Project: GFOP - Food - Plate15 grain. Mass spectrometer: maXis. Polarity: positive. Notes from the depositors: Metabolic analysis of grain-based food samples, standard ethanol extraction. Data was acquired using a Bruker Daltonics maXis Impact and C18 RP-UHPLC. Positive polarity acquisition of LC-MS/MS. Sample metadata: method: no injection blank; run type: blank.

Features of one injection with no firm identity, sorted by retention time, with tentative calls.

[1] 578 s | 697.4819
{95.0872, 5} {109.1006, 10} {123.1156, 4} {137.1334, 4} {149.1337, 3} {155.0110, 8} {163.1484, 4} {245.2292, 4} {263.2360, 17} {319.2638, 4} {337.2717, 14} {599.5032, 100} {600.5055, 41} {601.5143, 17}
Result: Ion C39H70O8P+, likely [M+H]+ of C39H69O8P; structure open. A better scan would help confirm this. (p = 0.83).
Annotated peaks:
109.1006 = C8H13+
137.1334 = C10H17+
155.0110 = C3H8O5P+
163.1484 = C12H19+
599.5032 = C39H67O4+ (H3PO4 lost)

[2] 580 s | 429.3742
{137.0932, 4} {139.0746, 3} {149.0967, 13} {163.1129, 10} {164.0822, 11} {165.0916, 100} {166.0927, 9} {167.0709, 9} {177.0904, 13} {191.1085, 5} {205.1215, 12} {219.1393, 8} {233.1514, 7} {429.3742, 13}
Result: Best ion formula, uncertain: C29H49O2+. (p = 0.58).
Ranked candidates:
Cc1c(C)c2c(c(C)c1O)C=CC(C)(CCCC(C)CCCC(C)CCCC(C)C)O2 as [M+H]+, p=30%
Tocopherylquinone, CC1=C(C)C(=O)C(CCC(C)(O)CCCC(C)CCCC(C)CCCC(C)C)=C(C)C1=O as [M+H-H2O]+, p=7%
something else, p=63%
Annotated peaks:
149.0967 = C10H13O+
164.0822 = C10H12O2+•
165.0916 = C10H13O2+
177.0904 = C11H13O2+
205.1215 = C13H17O2+
429.3742 = C29H49O2+ precursor

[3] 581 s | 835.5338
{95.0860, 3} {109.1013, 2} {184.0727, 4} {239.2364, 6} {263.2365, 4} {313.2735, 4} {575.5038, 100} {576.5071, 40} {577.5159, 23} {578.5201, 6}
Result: Tentatively the lipid PI 34:2 (C43H79O13P, [M+H]+). (p = 0.64).
Annotated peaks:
239.2364 = C16H31O+
313.2735 = C19H37O3+
575.5038 = C37H67O4+
577.5159 = C37H69O4+

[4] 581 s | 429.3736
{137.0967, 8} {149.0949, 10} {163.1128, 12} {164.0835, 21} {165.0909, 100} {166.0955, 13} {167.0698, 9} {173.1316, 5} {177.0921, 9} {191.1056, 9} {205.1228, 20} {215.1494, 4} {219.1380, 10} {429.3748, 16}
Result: Ion C29H49O2+, likely [M+H]+ of C29H48O2; structure open. A better scan would help confirm this. (p = 0.79).
Ranked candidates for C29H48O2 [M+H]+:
Cc1c(C)c2c(c(C)c1O)CCC(C)(C=CCC(C)CCCC(C)CCCC(C)C)O2, p=17%
Cc1c(C)c2c(c(C)c1O)CCC(C)(CCCC(C)CCCC(C)CCC1CC1C)O2, p=5%
C=C(C)C(CCC(C)CCCC(C)C)CCC1(C)CCc2c(C)c(O)c(C)c(C)c2O1, p=4%
CCCCCCCCCCCCCC=CCC1(C)CCc2c(C)c(O)c(C)c(C)c2O1, p=3%
something else, p=71%
Annotated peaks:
137.0967 = C9H13O+
164.0835 = C10H12O2+•
165.0909 = C10H13O2+
173.1316 = C13H17+
191.1056 = C12H15O2+
205.1228 = C13H17O2+
219.1380 = C14H19O2+
429.3748 = C29H49O2+ precursor

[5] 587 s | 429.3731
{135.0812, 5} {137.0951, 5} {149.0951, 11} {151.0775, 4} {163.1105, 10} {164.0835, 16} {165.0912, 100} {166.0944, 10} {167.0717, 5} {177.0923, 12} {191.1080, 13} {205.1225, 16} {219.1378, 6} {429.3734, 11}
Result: Ion C29H49O2+, likely [M+H]+ of C29H48O2; structure open. (p = 0.74).
Ranked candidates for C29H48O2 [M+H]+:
C=C(C)CCCC(C)CCCC(C)CCCC1(C)CCc2c(C)c(O)c(C)c(C)c2O1, p=30%
C=C(C)C(CCC(C)CCCC(C)C)CCC1(C)CCc2c(C)c(O)c(C)c(C)c2O1, p=3%
something else, p=67%
Annotated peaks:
135.0812 = C9H11O+
137.0951 = C9H13O+
149.0951 = C10H13O+
164.0835 = C10H12O2+•
165.0912 = C10H13O2+
205.1225 = C13H17O2+
219.1378 = C14H19O2+
429.3734 = C29H49O2+ precursor

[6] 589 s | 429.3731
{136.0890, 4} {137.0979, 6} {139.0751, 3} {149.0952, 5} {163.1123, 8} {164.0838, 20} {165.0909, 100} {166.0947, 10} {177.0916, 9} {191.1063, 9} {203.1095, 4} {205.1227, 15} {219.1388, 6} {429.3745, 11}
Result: Ion C29H49O2+, likely [M+H]+ of C29H48O2; structure open. (p = 0.73).
Ranked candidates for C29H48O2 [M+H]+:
C=C(C)CCCC(C)CCCC(C)CCCC1(C)CCc2c(C)c(O)c(C)c(C)c2O1, p=30%
C=C(C)C(CCC(C)CCCC(C)C)CCC1(C)CCc2c(C)c(O)c(C)c(C)c2O1, p=3%
something else, p=67%
Annotated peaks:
149.0952 = C10H13O+
163.1123 = C11H15O+
164.0838 = C10H12O2+•
165.0909 = C10H13O2+
177.0916 = C11H13O2+
191.1063 = C12H15O2+
205.1227 = C13H17O2+
219.1388 = C14H19O2+
429.3745 = C29H49O2+ precursor

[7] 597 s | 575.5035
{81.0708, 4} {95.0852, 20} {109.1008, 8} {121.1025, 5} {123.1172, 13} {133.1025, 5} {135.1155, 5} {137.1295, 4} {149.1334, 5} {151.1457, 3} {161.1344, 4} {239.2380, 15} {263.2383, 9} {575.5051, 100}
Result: Best ion formula, uncertain: C37H67O4+. This spectrum alone may not be enough to confirm it. (p = 0.76).
Annotated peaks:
81.0708 = C6H9+
95.0852 = C7H11+
109.1008 = C8H13+
123.1172 = C9H15+
149.1334 = C11H17+
239.2380 = C16H31O+
575.5051 = C37H67O4+ precursor

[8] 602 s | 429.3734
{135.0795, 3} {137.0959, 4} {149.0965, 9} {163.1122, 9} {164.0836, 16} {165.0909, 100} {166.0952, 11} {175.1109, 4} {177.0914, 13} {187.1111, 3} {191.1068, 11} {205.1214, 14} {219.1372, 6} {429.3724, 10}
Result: Ion C29H49O2+, likely [M+H]+ of C29H48O2; structure open. (p = 0.74).
Ranked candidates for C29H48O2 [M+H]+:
C=C(C)CCCC(C)CCCC(C)CCCC1(C)CCc2c(C)c(O)c(C)c(C)c2O1, p=30%
C=C(C)C(CCC(C)CCCC(C)C)CCC1(C)CCc2c(C)c(O)c(C)c(C)c2O1, p=3%
something else, p=67%
Annotated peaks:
149.0965 = C10H13O+
163.1122 = C11H15O+
164.0836 = C10H12O2+•
165.0909 = C10H13O2+
177.0914 = C11H13O2+
191.1068 = C12H15O2+
205.1214 = C13H17O2+
219.1372 = C14H19O2+
429.3724 = C29H49O2+ precursor

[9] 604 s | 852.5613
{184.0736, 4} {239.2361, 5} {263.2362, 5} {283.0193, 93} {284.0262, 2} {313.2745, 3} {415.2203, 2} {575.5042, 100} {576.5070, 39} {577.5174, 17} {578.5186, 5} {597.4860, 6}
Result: Best ion formula, uncertain: C43H83NO13P+.

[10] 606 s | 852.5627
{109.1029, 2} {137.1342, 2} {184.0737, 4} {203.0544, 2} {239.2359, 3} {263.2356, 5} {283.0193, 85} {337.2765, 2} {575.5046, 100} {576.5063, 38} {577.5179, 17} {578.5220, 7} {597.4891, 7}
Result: Best ion formula, uncertain: C43H83NO13P+.

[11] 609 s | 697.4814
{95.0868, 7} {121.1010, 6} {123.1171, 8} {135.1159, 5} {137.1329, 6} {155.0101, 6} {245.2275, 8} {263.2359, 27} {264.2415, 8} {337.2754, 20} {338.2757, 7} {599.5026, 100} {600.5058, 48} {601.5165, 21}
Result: Tentatively the lipid PA 36:4 (C39H69O8P, [M+H]+). (p = 0.52).
Annotated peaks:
121.1010 = C9H13+
123.1171 = C9H15+
135.1159 = C10H15+
137.1329 = C10H17+
155.0101 = C3H8O5P+
245.2275 = C18H29+
337.2754 = C21H37O3+
599.5026 = C39H67O4+ (H3PO4 lost)
601.5165 = C39H69O4+ (HO4P lost)

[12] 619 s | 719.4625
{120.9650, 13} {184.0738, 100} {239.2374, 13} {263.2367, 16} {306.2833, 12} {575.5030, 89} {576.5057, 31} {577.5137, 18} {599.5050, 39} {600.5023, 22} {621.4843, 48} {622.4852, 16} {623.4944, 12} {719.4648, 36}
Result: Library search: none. Formula: undetermined. Losses from the precursor: H3PO4 to 621.4843.

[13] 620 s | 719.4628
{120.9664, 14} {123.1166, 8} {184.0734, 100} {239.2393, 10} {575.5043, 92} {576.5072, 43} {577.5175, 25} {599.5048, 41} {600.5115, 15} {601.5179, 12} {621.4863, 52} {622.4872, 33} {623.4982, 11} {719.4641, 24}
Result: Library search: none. Formula: undetermined. Losses from the precursor: H3PO4 to 621.4863.

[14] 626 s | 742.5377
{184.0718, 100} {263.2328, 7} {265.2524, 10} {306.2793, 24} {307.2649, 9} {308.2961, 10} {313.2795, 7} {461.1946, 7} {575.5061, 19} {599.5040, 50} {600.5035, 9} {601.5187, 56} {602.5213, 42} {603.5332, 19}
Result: The ion is C41H77NO8P+. (p = 0.99).
Annotated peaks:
265.2524 = C18H33O+
306.2793 = C20H36NO+
308.2961 = C20H38NO+
599.5040 = C39H67O4+
601.5187 = C39H69O4+
603.5332 = C39H71O4+

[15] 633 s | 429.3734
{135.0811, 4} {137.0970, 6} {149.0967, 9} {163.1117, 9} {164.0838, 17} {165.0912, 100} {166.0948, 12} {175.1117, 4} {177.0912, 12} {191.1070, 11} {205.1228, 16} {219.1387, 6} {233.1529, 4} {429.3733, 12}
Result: Ion C29H49O2+, likely [M+H]+ of C29H48O2; structure open. (p = 0.74).
Ranked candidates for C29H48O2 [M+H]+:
C=C(C)CCCC(C)CCCC(C)CCCC1(C)CCc2c(C)c(O)c(C)c(C)c2O1, p=30%
C=C(C)C(CCC(C)CCCC(C)C)CCC1(C)CCc2c(C)c(O)c(C)c(C)c2O1, p=3%
something else, p=67%
Annotated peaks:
137.0970 = C9H13O+
149.0967 = C10H13O+
163.1117 = C11H15O+
164.0838 = C10H12O2+•
165.0912 = C10H13O2+
175.1117 = C12H15O+
177.0912 = C11H13O2+
191.1070 = C12H15O2+
205.1228 = C13H17O2+
219.1387 = C14H19O2+
233.1529 = C15H21O2+
429.3733 = C29H49O2+ precursor

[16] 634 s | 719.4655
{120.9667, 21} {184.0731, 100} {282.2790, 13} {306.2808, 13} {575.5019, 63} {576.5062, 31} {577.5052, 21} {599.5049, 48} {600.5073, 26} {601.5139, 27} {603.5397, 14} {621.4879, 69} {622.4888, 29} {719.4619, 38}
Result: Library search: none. Formula: undetermined. Losses from the precursor: H3PO4 to 621.4879.

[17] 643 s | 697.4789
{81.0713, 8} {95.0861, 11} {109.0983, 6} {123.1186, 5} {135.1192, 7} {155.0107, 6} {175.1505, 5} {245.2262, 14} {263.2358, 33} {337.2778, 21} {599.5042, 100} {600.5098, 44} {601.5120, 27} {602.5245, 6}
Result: Tentatively the lipid PA 36:4 (C39H69O8P, [M+H]+). (p = 0.52).
Annotated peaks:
95.0861 = C7H11+
155.0107 = C3H8O5P+
245.2262 = C18H29+
599.5042 = C39H67O4+ (H3PO4 lost)

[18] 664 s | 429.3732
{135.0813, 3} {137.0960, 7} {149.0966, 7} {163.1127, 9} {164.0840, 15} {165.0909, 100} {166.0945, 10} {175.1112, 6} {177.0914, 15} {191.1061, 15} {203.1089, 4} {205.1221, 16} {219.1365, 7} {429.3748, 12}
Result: Ion C29H49O2+, likely [M+H]+ of C29H48O2; structure open. (p = 0.73).
Ranked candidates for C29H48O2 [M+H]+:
C=C(C)CCCC(C)CCCC(C)CCCC1(C)CCc2c(C)c(O)c(C)c(C)c2O1, p=30%
C=C(C)C(CCC(C)CCCC(C)C)CCC1(C)CCc2c(C)c(O)c(C)c(C)c2O1, p=3%
something else, p=67%
Annotated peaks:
137.0960 = C9H13O+
149.0966 = C10H13O+
163.1127 = C11H15O+
164.0840 = C10H12O2+•
165.0909 = C10H13O2+
175.1112 = C12H15O+
177.0914 = C11H13O2+
191.1061 = C12H15O2+
205.1221 = C13H17O2+
429.3748 = C29H49O2+ precursor

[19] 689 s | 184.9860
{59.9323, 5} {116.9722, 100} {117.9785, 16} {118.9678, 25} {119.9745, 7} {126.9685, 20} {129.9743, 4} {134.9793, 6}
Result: Reads as inorganic or metal-containing ion. (p = 0.80)

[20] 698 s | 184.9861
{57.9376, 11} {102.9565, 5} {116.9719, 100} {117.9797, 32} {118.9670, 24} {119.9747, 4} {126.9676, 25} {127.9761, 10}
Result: Reads as inorganic or metal-containing ion. (p = 0.80)

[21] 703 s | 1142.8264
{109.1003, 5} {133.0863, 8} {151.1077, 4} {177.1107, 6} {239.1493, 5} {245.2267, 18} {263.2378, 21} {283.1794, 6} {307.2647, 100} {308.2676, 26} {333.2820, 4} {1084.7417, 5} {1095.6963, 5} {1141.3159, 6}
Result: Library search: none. Formula: undetermined.

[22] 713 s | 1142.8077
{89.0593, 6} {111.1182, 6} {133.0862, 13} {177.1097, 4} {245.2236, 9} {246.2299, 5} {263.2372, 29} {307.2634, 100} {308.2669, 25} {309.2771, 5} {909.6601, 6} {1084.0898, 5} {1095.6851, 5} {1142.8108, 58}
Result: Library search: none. Formula: undetermined.

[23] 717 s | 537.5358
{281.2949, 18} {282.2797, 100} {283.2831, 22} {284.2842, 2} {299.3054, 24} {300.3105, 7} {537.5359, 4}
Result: Tentatively N-[2-(hexadecanoylamino)ethyl]hexadecanamide, CCCCCCCCCCCCCCCC(=O)NCCNC(=O)CCCCCCCCCCCCCCC or a related isomer (C34H68N2O2, [M+H]+). (p = 0.53).
Ranked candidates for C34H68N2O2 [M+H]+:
N-[2-(hexadecanoylamino)ethyl]hexadecanamide, CCCCCCCCCCCCCCCC(=O)NCCNC(=O)CCCCCCCCCCCCCCC, p=53%
something else, p=47%
Annotated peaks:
281.2949 = C18H37N2+
282.2797 = C18H36NO+
299.3054 = C18H39N2O+
537.5359 = C34H69N2O2+ precursor

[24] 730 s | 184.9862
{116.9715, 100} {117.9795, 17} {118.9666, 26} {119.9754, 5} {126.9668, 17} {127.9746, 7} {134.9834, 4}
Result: Reads as inorganic or metal-containing ion. (p = 0.80)

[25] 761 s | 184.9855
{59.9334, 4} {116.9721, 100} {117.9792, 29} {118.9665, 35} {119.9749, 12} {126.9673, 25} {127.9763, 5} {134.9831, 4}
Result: Reads as inorganic or metal-containing ion. (p = 0.80)

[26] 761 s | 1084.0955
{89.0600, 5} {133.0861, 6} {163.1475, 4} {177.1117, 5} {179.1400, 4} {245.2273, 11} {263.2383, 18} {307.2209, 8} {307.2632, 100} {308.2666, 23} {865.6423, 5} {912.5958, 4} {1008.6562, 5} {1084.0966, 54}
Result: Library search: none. Formula: undetermined.

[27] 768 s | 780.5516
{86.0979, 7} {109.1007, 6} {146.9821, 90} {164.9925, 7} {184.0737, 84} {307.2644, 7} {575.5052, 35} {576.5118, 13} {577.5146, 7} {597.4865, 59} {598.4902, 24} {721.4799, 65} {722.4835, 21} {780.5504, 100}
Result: Best ion formula, uncertain: C42H80NNaO8P+. (p = 0.62).
Annotated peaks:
109.1007 = C8H13+
146.9821 = C2H5NaO4P+
164.9925 = C2H7NaO5P+
307.2644 = C20H35O2+
575.5052 = C37H67O4+
577.5146 = C35H70NaO4+
721.4799 = C39H71NaO8P+ (C3H9N lost)
780.5504 = C42H80NNaO8P+ precursor

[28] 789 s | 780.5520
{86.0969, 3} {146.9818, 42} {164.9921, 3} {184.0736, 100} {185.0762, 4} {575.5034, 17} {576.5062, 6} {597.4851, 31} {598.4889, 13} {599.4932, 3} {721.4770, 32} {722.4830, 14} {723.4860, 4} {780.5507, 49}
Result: Best ion formula, uncertain: C42H80NNaO8P+. (p = 0.62).
Annotated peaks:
146.9818 = C2H5NaO4P+
721.4770 = C39H71NaO8P+ (C3H9N lost)
780.5507 = C42H80NNaO8P+ precursor

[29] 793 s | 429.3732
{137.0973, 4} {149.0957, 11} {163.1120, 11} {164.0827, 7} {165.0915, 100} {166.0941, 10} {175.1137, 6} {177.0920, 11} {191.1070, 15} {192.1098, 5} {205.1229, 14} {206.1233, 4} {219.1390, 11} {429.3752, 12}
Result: Ion C29H49O2+, likely [M+H]+ of C29H48O2; structure open. (p = 0.73).
Ranked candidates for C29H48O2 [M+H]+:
C=C(C)CCCC(C)CCCC(C)CCCC1(C)CCc2c(C)c(O)c(C)c(C)c2O1, p=30%
C=C(C)C(CCC(C)CCCC(C)C)CCC1(C)CCc2c(C)c(O)c(C)c(C)c2O1, p=3%
something else, p=67%
Annotated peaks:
149.0957 = C10H13O+
163.1120 = C11H15O+
165.0915 = C10H13O2+
191.1070 = C12H15O2+
205.1229 = C13H17O2+
219.1390 = C14H19O2+
429.3752 = C29H49O2+ precursor

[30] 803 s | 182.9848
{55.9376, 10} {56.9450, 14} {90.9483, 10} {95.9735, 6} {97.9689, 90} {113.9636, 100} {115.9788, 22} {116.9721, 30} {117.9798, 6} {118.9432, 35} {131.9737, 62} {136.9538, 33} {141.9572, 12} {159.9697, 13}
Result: Reads as inorganic or metal-containing ion. (p = 0.80)
